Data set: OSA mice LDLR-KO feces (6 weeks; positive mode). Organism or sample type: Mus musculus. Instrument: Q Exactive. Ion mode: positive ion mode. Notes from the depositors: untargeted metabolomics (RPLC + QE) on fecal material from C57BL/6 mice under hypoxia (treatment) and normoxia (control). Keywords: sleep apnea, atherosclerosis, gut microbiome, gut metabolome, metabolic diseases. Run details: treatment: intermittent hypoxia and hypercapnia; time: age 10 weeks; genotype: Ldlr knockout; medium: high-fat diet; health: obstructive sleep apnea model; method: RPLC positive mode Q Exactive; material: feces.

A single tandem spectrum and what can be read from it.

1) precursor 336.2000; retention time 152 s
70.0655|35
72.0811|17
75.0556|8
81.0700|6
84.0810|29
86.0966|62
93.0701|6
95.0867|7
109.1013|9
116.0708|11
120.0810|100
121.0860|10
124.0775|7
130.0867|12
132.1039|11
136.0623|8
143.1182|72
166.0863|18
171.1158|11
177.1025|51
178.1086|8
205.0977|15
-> Small ions: 120.0810 C8H10N+, 116.0708 C5H10NO2+, 109.1013 C8H13+, 95.0867 C7H11+, 93.0701 C7H9+, 86.0966 C5H12N+, 84.0810 C5H10N+, 81.0700 C6H9+, 75.0556 C2H7N2O+, 72.0811 C4H10N+, 70.0655 C4H8N+. Commonly read as 120.0810 (phenylalanine immonium), 86.0966 (leucine or isoleucine immonium), 84.0810 (lysine or pipecolate immonium), though other structures fit.
